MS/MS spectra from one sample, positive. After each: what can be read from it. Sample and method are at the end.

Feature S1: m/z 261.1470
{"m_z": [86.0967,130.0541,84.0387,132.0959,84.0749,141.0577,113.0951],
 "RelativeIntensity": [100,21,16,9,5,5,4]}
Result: Likely formula C11H20N2O5 ([M+H]+, ion C11H21N2O5+). (p = 0.71). RT 18.1 min.
Peak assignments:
- 86.0967 = C5H12N+ (loss of C6H9NO5)
Structure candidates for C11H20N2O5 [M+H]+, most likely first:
- gamma-Glu-Ile, CCC(C)C(NC(=O)CCC(N)C(=O)O)C(=O)O, p=0.11
- gamma-Glutamylleucine, CC(C)CC(NC(=O)CCC(N)C(=O)O)C(=O)O, p=0.05
- none of these, p=0.84

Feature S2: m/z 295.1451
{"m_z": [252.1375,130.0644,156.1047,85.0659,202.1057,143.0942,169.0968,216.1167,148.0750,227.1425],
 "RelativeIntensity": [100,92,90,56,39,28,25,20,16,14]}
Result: Precursor loses HNCO to 252.1375. By mass alone: 85.0659 C5H9O+. Formula: undetermined. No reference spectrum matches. RT 18.1 min.

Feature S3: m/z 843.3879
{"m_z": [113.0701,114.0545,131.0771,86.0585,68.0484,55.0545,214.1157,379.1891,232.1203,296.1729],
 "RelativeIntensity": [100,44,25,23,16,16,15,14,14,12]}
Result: By mass alone: 86.0585 C4H8NO+, 55.0545 C4H7+. Formula: undetermined. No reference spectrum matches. RT 18.3 min.

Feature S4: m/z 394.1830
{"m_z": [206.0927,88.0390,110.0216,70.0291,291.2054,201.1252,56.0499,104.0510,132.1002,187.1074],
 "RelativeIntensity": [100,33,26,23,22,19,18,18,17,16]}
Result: By mass alone: 88.0390 C3H6NO2+, 70.0291 C3H4NO+, 56.0499 C3H6N+. Ranked ion formulas (unconfirmed): C16H32N3O4S2+ (score 0.08, explains 94%). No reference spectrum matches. RT 18.5 min.

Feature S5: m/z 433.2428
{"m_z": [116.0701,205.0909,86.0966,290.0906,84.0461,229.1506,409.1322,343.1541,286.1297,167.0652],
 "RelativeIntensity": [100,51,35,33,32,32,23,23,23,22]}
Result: By mass alone: 116.0701 C5H10NO2+, 86.0966 C5H12N+. Possible markers: 86.0966 (leucine or isoleucine immonium). Formula: undetermined. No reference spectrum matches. RT 18.6 min.

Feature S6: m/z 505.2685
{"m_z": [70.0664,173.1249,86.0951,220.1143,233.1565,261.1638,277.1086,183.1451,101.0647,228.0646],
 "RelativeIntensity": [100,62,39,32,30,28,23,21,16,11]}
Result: By mass alone: 86.0951 C5H12N+, 70.0664 C4H8N+. Possible markers: 86.0951 (leucine or isoleucine immonium), 70.0664 (proline immonium). Formula: undetermined. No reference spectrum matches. RT 18.7 min.

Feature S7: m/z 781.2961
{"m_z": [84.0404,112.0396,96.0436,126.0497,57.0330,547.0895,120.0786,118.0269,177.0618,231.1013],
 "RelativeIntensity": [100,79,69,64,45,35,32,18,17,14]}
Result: By mass alone: 112.0396 C5H6NO2+, 57.0330 C3H5O+. Formula: undetermined. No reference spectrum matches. RT 18.7 min.

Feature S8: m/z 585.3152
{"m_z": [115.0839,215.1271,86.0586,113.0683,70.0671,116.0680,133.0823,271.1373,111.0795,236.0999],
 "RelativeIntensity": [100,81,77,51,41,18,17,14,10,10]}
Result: By mass alone: 116.0680 C5H10NO2+, 115.0839 C5H11N2O+, 86.0586 C4H8NO+. Formula: undetermined. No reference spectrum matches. RT 18.8 min.

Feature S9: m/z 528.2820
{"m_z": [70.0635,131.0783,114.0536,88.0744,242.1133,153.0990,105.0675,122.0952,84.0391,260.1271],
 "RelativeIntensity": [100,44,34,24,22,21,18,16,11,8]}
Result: By mass alone: 88.0744 C4H10NO+, 70.0635 C4H8N+. Possible markers: 70.0635 (proline immonium). Formula: undetermined. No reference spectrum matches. RT 18.8 min.

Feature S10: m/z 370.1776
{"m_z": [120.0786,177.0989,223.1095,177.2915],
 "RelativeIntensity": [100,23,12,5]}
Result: [M+H]+ of C20H23N3O4; probably Phe-Gly-Phe, NC(Cc1ccccc1)C(=O)NCC(=O)NC(Cc1ccccc1)C(=O)O or a near isomer. (p = 0.75). RT 19.0 min.
Peak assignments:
- 120.0786 = C8H10N+
- 223.1095 = C16H15O+ (loss of C4H9N3O3)
Structure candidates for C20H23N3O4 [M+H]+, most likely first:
- Phe-Gly-Phe, NC(Cc1ccccc1)C(=O)NCC(=O)NC(Cc1ccccc1)C(=O)O, p=0.75
- none of these, p=0.25

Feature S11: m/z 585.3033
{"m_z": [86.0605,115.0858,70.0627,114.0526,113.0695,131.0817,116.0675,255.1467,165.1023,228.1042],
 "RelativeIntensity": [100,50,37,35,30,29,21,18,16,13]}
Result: By mass alone: 115.0858 C5H11N2O+, 86.0605 C4H8NO+, 70.0627 C4H8N+. Possible markers: 70.0627 (proline immonium). Formula: undetermined. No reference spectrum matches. RT 19.0 min.

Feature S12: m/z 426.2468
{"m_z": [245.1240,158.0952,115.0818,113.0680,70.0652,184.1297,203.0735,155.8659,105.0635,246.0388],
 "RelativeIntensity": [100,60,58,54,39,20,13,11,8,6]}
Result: By mass alone: 105.0635 C3H9N2O2+, 70.0652 C4H8N+. Possible markers: 70.0652 (proline immonium). Formula: undetermined. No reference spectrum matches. RT 19.1 min.

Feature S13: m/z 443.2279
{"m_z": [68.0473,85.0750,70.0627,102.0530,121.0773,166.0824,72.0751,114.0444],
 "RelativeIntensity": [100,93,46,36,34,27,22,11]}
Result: By mass alone: 102.0530 C4H8NO2+, 85.0750 C4H9N2+, 70.0627 C4H8N+. Possible markers: 70.0627 (proline immonium). Formula: undetermined. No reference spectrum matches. RT 19.2 min.

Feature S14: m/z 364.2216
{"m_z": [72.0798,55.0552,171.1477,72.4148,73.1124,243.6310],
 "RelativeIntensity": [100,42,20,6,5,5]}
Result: [M+H]+ of C19H29N3O4; probably Val-Val-Phe, CC(C)C(N)C(=O)NC(C(=O)NC(Cc1ccccc1)C(=O)O)C(C)C or a near isomer. (p = 0.71). RT 19.2 min.
Peak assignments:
- 55.0552 = C4H7+
- 72.0798 = C4H10N+
- 171.1477 = C9H19N2O+ (loss of C10H11NO3)
Structure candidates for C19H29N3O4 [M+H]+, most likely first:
- Val-Val-Phe, CC(C)C(N)C(=O)NC(C(=O)NC(Cc1ccccc1)C(=O)O)C(C)C, p=0.71
- none of these, p=0.29

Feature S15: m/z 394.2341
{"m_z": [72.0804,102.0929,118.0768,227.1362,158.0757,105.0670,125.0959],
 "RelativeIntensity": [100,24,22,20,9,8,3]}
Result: By mass alone: 72.0804 C4H10N+. Ranked ion formulas (unconfirmed): C20H32N3O5+ (score 0.09, explains 75%). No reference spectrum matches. RT 19.4 min.

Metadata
Organism or sample type: Streptomyces sp.
MS platform: 6530A Q-TOF LC/MS
Preparation in this study: Bacterial extracts at 300 ng/uL, 2 uL injection, reverse phase C18 LC, positive electrospray ionization on an Agilent 6530A Q-TOF.
Strain: KL118A
Latitude and longitude as deposited: 18.06 N, 89.48 W
Project: Mexican Actinobacterial Isolates
Keywords: Streptomyces, Nocardia, Natural products
